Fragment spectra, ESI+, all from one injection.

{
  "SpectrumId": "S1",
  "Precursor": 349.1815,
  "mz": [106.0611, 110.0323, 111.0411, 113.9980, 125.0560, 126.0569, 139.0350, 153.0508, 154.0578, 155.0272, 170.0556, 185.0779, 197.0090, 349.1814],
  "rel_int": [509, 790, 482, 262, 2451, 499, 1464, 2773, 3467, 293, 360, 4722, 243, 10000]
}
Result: Best ion formula, uncertain: C14H30NaO8+. Another ion of the same compound would help confirm this. RT 3.0 min.

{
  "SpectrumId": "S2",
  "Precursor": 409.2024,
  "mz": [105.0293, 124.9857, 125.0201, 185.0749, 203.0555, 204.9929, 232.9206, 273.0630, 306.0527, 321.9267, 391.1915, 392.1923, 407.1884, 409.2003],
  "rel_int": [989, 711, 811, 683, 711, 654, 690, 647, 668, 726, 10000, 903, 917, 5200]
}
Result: Precursor loses H2O to 391.1915. Best ion formula, uncertain: C23H26FN4O2+. RT 3.0 min.

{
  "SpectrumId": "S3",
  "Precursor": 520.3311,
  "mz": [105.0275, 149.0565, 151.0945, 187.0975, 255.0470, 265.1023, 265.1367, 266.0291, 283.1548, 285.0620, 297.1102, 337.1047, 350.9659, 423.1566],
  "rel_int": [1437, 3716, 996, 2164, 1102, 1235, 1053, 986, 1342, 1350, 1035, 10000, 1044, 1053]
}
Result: The ion is C22H50NO12+. This scan alone may not settle the call. Much of the strong signal is not assigned to this ion. RT 3.3 min.

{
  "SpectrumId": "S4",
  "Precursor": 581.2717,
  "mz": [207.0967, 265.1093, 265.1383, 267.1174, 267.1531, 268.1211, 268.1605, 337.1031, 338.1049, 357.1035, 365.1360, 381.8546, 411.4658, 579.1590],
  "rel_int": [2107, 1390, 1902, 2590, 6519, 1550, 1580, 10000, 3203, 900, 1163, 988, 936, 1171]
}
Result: Best ion formula, uncertain: C31H42NaO9+. This scan alone may not settle the call. RT 3.3 min.

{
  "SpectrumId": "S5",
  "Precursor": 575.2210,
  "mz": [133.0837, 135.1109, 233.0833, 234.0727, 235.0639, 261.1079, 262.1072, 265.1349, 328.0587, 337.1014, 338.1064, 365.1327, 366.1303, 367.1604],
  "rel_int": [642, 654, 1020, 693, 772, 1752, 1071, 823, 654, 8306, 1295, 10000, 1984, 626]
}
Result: Best ion formula, uncertain: C31H36NaO9+. This scan alone may not settle the call. RT 3.3 min.

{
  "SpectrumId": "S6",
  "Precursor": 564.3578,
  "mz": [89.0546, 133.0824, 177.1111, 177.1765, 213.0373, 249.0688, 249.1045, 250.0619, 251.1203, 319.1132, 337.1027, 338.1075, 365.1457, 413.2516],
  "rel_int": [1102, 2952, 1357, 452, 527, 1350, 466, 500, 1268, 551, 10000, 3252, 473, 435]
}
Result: The ion is C24H54NO13+. This scan alone may not settle the call. Much of the strong signal is not assigned to this ion. RT 3.5 min.

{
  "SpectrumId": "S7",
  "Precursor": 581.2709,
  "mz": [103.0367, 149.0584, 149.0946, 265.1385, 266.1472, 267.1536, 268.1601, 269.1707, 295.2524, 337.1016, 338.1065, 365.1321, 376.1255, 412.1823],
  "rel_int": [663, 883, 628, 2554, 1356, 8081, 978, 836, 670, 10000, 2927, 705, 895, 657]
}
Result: Best ion formula, uncertain: C31H42NaO9+. This scan alone may not settle the call. RT 3.5 min.

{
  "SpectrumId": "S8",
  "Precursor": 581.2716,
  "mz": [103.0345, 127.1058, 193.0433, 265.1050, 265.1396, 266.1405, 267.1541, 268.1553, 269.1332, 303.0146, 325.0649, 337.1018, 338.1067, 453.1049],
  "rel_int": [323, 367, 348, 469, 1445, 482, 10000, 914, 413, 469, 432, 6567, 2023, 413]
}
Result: Best ion formula, uncertain: C31H42NaO9+. This scan alone may not settle the call. RT 3.5 min.

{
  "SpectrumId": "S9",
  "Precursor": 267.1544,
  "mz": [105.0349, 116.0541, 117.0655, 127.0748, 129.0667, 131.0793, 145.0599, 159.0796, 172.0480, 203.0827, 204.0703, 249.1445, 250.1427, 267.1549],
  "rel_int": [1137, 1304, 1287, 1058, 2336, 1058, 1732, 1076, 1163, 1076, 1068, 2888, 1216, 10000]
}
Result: Precursor loses H2O to 249.1445. Best ion formula, uncertain: C13H24NaO4+. This scan alone may not settle the call. RT 3.6 min.

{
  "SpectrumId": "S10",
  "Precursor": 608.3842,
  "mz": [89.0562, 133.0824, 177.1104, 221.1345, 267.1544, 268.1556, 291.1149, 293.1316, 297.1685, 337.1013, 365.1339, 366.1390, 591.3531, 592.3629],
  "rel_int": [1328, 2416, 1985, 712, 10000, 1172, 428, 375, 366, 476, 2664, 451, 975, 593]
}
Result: The ion is C26H58NO14+. This scan alone may not settle the call. Much of the strong signal is not assigned to this ion. RT 3.6 min.

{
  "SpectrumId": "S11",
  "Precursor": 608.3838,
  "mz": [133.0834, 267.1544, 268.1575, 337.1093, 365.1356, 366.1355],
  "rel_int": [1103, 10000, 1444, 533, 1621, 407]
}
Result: Best ion formula, uncertain: C26H58NO14+. This scan alone may not settle the call. Much of the strong signal is not assigned to this ion. RT 3.6 min.

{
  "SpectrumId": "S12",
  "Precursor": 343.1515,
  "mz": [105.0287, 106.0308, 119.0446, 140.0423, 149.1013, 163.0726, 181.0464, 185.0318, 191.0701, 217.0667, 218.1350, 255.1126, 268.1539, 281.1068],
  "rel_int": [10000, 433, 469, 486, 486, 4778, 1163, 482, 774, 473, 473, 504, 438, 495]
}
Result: Best ion formula, uncertain: C20H23O5+. Much of the strong signal is not assigned to this ion. RT 3.7 min.

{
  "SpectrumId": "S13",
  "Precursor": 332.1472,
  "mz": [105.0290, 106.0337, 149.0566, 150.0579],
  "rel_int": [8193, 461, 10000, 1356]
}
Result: Best ion formula, uncertain: C18H22NO5+. This scan alone may not settle the call. Much of the strong signal is not assigned to this ion. RT 3.7 min.

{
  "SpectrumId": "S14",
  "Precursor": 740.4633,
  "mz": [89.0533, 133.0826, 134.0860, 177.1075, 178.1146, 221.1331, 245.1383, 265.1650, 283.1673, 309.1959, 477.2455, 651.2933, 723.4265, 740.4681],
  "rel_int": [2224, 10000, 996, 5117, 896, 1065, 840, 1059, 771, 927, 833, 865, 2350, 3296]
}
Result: Best ion formula, uncertain: C32H70NO17+. This scan alone may not settle the call. Much of the strong signal is not assigned to this ion. RT 3.8 min.

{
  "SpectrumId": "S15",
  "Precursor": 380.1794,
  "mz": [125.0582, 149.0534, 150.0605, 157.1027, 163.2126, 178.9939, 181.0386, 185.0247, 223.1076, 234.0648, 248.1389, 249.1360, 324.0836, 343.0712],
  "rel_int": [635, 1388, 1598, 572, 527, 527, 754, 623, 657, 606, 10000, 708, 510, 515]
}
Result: Precursor loses C5H8O4 to 248.1389. [M+H]+ of C18H25N3O6; best candidate, uncertain: CCCCCC(=O)Cc1cnc2ccn(C3OC(CO)C(O)C3O)c(=O)n12. This scan alone may not settle the call. RT 3.9 min.
Candidates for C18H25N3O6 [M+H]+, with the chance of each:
CCCCCC(=O)Cc1cnc2ccn(C3OC(CO)C(O)C3O)c(=O)n12: 0.53
other: 0.47

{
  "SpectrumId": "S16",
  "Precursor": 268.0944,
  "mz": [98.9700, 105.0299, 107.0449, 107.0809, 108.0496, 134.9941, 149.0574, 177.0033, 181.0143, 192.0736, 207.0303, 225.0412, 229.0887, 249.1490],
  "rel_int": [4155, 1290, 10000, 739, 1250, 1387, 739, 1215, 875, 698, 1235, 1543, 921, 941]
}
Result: Best ion formula, uncertain: C16H14NO3+. This scan alone may not settle the call. Much of the strong signal is not assigned to this ion. RT 4.0 min.

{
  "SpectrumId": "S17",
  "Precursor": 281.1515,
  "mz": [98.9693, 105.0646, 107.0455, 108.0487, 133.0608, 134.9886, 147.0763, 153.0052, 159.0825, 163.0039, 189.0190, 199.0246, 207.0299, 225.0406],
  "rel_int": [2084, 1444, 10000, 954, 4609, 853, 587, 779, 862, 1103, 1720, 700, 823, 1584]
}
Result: The ion is C19H21O2+. This scan alone may not settle the call. Much of the strong signal is not assigned to this ion. RT 4.0 min.

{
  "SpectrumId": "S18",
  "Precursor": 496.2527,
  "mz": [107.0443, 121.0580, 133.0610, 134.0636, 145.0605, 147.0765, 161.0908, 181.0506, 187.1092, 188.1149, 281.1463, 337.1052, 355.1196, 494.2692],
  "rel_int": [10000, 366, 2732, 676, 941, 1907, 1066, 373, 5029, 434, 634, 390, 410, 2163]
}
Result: The ion is C25H38NO9+. This scan alone may not settle the call. Much of the strong signal is not assigned to this ion. RT 4.0 min.

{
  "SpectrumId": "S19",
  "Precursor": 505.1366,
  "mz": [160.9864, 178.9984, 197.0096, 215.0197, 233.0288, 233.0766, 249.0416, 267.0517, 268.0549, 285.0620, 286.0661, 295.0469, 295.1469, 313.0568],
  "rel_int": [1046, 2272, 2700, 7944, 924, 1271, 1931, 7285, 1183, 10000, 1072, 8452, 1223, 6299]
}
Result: Ranked ion formulas (unconfirmed): C22H25N4O8S+ 0.11. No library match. RT 4.0 min.

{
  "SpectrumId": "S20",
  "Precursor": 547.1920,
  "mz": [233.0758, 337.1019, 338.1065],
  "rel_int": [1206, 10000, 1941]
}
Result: Ranked ion formulas (unconfirmed): C26H31N2O11+ 0.14. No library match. RT 4.1 min.

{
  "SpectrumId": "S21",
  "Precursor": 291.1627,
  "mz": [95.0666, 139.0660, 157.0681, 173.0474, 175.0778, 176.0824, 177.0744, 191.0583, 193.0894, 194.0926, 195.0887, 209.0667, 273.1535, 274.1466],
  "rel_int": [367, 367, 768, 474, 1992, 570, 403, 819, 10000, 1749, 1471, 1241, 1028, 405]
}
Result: Ranked ion formulas (unconfirmed): C14H27O4S+ 0.12. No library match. RT 4.2 min.

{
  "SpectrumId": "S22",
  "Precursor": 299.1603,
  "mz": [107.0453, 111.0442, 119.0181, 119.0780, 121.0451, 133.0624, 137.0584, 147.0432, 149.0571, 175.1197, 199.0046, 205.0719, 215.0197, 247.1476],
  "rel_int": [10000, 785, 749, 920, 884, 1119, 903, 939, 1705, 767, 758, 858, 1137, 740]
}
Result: Small ions: 111.0442 C6H7O2+. No formula scored well. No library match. RT 4.3 min.

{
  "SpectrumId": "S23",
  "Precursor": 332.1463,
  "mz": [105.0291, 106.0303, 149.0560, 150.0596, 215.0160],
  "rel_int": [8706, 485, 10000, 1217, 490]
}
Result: Best ion formula, uncertain: C18H22NO5+. This scan alone may not settle the call. Much of the strong signal is not assigned to this ion. RT 4.8 min.

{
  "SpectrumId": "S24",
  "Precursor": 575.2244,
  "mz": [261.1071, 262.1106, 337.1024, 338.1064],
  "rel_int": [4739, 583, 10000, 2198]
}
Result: Best ion formula, uncertain: C31H36NaO9+. RT 4.8 min.

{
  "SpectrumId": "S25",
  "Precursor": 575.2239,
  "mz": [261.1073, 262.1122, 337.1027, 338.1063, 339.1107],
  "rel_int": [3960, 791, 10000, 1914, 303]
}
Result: Best ion formula, uncertain: C31H36NaO9+. RT 4.8 min.

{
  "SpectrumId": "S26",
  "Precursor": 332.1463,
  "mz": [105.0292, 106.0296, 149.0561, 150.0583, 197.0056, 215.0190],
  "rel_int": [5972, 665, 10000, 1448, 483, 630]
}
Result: Best ion formula, uncertain: C18H22NO5+. This scan alone may not settle the call. Much of the strong signal is not assigned to this ion. RT 4.9 min.

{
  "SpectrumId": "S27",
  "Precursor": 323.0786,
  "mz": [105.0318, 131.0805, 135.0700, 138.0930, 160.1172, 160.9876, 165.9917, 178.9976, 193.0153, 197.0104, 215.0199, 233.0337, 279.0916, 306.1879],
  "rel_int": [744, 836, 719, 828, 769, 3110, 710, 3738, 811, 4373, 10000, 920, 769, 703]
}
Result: Likely metal adduct ion. RT 4.9 min.

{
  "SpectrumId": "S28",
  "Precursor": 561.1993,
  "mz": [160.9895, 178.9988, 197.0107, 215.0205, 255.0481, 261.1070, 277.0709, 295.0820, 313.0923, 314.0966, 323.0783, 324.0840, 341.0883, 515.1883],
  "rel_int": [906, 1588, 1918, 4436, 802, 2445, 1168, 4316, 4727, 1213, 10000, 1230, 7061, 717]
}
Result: C29H29F4N2O5+; most likely C29H28F4N2O5 as [M+H]+. No structure assigned. This scan alone may not settle the call. RT 4.9 min.
Candidates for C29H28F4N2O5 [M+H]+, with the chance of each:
COCCCOC(=O)Cc1ccc(C)cc1OCc1cc(-c2ccnc(CN)c2F)c2occ(C(F)(F)F)c2c1: 0.21
other: 0.79

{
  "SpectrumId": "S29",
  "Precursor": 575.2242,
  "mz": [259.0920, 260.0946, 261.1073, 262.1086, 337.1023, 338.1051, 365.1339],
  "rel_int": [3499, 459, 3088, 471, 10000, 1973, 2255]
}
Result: C31H36NaO9+; most likely C31H36O9 as [M+Na]+. No structure assigned. RT 5.1 min.

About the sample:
Sample origin: Homo sapiens
Instrument: maXis
Study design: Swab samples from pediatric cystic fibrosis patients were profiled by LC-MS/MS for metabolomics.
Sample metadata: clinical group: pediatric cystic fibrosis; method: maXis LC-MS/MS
Data set: Pediatric CF samples
Keywords: Cystic fibrosis, pediatric
Repository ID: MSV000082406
